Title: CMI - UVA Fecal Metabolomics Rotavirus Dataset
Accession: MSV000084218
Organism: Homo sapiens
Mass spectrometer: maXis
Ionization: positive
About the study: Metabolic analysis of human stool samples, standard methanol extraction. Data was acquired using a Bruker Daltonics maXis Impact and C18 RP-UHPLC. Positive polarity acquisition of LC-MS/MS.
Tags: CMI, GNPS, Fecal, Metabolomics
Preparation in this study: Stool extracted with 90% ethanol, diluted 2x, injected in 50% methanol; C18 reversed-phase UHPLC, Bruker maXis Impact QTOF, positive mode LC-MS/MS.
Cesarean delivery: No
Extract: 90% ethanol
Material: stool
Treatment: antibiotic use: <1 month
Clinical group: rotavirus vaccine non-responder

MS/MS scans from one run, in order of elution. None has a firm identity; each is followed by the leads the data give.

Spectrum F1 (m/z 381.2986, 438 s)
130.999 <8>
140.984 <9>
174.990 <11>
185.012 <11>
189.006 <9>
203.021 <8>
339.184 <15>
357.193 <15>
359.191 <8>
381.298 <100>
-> Best ion formula, uncertain: C21H42NaO4+. Another ion of the same compound would help confirm this.

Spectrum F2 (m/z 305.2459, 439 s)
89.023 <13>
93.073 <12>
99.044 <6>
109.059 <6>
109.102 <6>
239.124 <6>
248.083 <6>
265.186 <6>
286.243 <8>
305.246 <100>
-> Ion formula C18H34NaO2+; adduct and structure open. Another ion of the same compound would help confirm this.

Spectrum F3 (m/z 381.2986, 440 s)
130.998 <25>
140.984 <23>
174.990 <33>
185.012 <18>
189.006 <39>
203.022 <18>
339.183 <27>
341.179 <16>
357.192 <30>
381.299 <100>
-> Ion formula C21H42NaO4+; adduct and structure open. Another ion of the same compound would help confirm this. Some main peaks are unassigned, so the spectrum may be mixed.

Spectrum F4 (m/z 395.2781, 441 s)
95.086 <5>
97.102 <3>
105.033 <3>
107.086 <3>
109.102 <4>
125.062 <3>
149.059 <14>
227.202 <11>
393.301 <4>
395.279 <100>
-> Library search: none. Formula: undetermined. By mass alone: 109.102 C8H13+, 107.086 C8H11+, 97.102 C7H13+, 95.086 C7H11+.

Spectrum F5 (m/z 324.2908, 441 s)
83.085 <35> [C6H11+]
85.101 <37> [C6H13+]
97.065 <26> [C6H9O+]
97.100 <44>
121.101 <30> [C9H13+]
163.148 <26> [C12H19+ (C8H19NO2 lost)]
167.144 <28>
247.245 <66>
265.254 <100> [C18H33O+ (C2H5NO lost)]
266.260 <26>
-> Best ion formula, uncertain: C20H38NO2+.

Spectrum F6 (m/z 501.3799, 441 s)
83.085 <18> [C6H11+]
97.101 <42> [C7H13+]
125.097 <47> [C8H13O+]
171.102 <21> [C9H15O3+]
189.111 <30> [C9H17O4+]
227.128 <100> [C12H19O4+]
228.135 <18>
245.141 <81>
313.275 <97> [C19H37O3+ (C9H16O4 lost)]
483.369 <59> [C28H51O6+ (H2O lost)]
-> Best ion formula, uncertain: C28H53O7+.

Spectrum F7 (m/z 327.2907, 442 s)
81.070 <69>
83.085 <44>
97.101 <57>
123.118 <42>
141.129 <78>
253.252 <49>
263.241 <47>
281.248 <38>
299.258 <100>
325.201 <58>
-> Best ion formula, uncertain: C20H39O3+.

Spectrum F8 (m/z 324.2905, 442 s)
81.069 <47> [C6H9+]
83.084 <46>
95.084 <30>
97.065 <29> [C6H9O+]
109.102 <40> [C8H13+]
135.120 <49>
141.128 <51> [C9H17O+ (C11H21NO lost)]
247.241 <65>
265.252 <100> [C18H33O+ (C2H5NO lost)]
299.260 <53>
-> Ion formula C20H38NO2+; adduct and structure open. A better scan would help confirm this.

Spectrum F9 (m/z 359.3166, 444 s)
81.070 <30> [C6H9+]
83.087 <20> [C6H11+]
85.101 <43> [C6H13+]
95.085 <51> [C7H11+]
97.101 <41> [C7H13+]
109.100 <46> [C8H13+]
123.117 <22> [C9H15+]
267.268 <44> [C18H35O+ (C3H8O3 lost)]
285.283 <23>
341.307 <100> [C21H41O3+ (H2O lost)]
-> Likely the lipid MG 18:0 (C21H42O4, [M+H]+).

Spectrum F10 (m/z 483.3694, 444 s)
83.085 <10> [C6H11+]
95.085 <8> [C7H11+]
97.101 <13> [C7H13+]
109.101 <7> [C8H13+]
125.096 <19> [C8H13O+]
171.103 <14> [C9H15O3+]
189.113 <21> [C9H17O4+]
227.128 <10> [C12H19O4+]
239.236 <7>
483.371 <100> [precursor]
-> Best ion formula, uncertain: C28H51O6+. Another ion of the same compound would help confirm this.

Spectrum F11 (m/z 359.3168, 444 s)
83.085 <26> [C6H11+]
85.101 <64> [C6H13+]
95.086 <79> [C7H11+]
97.100 <45>
99.116 <23> [C7H15+]
109.102 <44> [C8H13+]
123.116 <37> [C9H15+]
267.269 <67> [C18H35O+ (C3H8O3 lost)]
285.279 <24> [C18H37O2+ (C3H6O2 lost)]
341.306 <100> [C21H41O3+ (H2O lost)]
-> Likely the lipid MG 18:0 (C21H42O4, [M+H]+).

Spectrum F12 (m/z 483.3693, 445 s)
81.069 <10> [C6H9+]
95.086 <8> [C7H11+]
97.101 <19> [C7H13+]
109.100 <5>
125.096 <17> [C8H13O+]
171.102 <14> [C9H15O3+]
189.113 <16> [C9H17O4+]
227.129 <10>
239.236 <10> [C16H31O+]
483.370 <100> [precursor]
-> Best ion formula, uncertain: C28H51O6+. Another ion of the same compound would help confirm this.

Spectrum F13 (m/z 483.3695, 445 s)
81.069 <4> [C6H9+]
83.086 <5> [C6H11+]
97.101 <9> [C7H13+]
109.102 <6> [C8H13+]
125.097 <19> [C8H13O+]
171.102 <12> [C9H15O3+]
189.113 <26> [C9H17O4+]
227.130 <14>
239.236 <6> [C16H31O+]
483.371 <100> [precursor]
-> Best ion formula, uncertain: C28H51O6+. Another ion of the same compound would help confirm this.

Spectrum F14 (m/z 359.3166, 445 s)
81.071 <34>
83.085 <24> [C6H11+]
85.101 <28> [C6H13+]
95.085 <54> [C7H11+]
97.102 <35> [C7H13+]
109.100 <40> [C8H13+]
123.116 <38>
267.269 <46> [C18H35O+ (C3H8O3 lost)]
285.277 <21>
341.305 <100> [C21H41O3+ (H2O lost)]
-> Ion formula C21H43O4+; adduct and structure open. A better scan would help confirm this.

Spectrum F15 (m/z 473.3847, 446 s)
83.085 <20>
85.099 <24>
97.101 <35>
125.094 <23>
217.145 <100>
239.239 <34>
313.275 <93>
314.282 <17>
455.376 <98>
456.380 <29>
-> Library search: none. Ranked ion formulas (unconfirmed): C28H49N4O2+ (57% of fragment height). By mass alone: 97.101 C7H13+, 83.085 C6H11+.

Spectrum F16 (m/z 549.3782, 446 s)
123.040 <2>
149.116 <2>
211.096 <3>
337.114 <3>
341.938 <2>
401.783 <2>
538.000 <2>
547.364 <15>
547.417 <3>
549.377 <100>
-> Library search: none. Formula: undetermined.

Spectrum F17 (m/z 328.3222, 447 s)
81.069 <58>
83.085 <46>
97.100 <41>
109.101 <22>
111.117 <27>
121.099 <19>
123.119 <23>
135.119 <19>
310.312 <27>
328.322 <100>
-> Ion formula C20H42NO2+; adduct and structure open.

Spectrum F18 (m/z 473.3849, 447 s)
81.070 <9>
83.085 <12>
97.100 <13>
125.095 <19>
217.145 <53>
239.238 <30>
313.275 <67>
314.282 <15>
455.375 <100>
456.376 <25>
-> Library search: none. Formula: undetermined. By mass alone: 83.085 C6H11+, 81.070 C6H9+.

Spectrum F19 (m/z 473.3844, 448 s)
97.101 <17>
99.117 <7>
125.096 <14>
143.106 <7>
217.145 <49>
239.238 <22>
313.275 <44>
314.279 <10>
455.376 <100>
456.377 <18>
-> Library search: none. Formula: undetermined. By mass alone: 99.117 C7H15+, 97.101 C7H13+.

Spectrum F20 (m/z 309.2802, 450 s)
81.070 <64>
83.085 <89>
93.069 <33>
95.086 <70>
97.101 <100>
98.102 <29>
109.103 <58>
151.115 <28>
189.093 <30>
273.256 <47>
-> Ion formula C20H37O2+; adduct and structure open.

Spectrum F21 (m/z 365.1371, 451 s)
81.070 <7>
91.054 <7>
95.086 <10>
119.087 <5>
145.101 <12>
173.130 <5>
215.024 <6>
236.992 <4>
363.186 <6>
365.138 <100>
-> Best ion formula, uncertain: C20H22NaO5+. A better scan would help confirm this.

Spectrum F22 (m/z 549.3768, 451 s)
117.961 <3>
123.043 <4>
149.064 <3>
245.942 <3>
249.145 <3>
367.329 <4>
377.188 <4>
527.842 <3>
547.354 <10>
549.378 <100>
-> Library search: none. Formula: undetermined.

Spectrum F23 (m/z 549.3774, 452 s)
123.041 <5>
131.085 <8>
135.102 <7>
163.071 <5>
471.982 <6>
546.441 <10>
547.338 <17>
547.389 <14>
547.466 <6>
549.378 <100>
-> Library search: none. Formula: undetermined. By mass alone: 135.102 C6H15O3+, 131.085 C10H11+.

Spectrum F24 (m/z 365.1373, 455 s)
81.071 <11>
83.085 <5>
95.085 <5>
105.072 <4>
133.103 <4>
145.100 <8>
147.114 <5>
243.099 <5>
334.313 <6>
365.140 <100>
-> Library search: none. Formula: undetermined. By mass alone: 83.085 C6H11+, 81.071 C6H9+.

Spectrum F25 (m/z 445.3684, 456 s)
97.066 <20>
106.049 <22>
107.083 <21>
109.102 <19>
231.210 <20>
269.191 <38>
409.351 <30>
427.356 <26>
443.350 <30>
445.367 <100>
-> Best ion formula, uncertain: C29H49O3+.

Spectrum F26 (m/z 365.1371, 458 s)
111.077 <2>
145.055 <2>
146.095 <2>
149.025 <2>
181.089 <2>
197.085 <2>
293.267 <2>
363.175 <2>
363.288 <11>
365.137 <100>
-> Best ion formula, uncertain: C20H22NaO5+. A better scan would help confirm this.

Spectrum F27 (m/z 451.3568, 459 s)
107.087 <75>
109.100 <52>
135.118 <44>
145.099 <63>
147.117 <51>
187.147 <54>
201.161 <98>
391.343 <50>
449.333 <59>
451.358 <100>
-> Best ion formula, uncertain: C31H47O2+. Some main peaks are unassigned, so the spectrum may be mixed.

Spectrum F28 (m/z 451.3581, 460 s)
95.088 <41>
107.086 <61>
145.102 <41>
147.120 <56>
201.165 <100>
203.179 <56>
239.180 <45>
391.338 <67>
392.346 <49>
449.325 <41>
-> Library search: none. Formula: undetermined. By mass alone: 145.102 C11H13+, 107.086 C8H11+.

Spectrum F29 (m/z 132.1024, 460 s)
86.096 <100> [C5H12N+ (CH2O2 lost)]
91.010 <6>
97.012 <11>
98.008 <11>
106.014 <6>
111.023 <5>
115.965 <9>
120.027 <6>
120.964 <5>
132.099 <17>
-> Tentatively Leucine, CC(C)CC(N)C(=O)O or a related isomer (C6H13NO2, [M+H]+). Class: Carboxylic acids and derivatives.
Possible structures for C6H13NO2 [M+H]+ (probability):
  Leucine, CC(C)CC(N)C(=O)O: 0.51
  Isoleucine, CCC(C)C(N)C(=O)O: 0.07
  something else: 0.42

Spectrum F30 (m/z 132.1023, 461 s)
78.999 <9>
86.096 <100> [C5H12N+ (CH2O2 lost)]
87.100 <11>
88.003 <6>
89.001 <5>
97.017 <6>
98.011 <5>
114.957 <6>
115.962 <20>
132.102 <24> [precursor]
-> Tentatively Leucine, CC(C)CC(N)C(=O)O or a related isomer (C6H13NO2, [M+H]+). Class: Carboxylic acids and derivatives.
Possible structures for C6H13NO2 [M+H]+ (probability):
  Leucine, CC(C)CC(N)C(=O)O: 0.51
  Isoleucine, CCC(C)C(N)C(=O)O: 0.07
  something else: 0.42
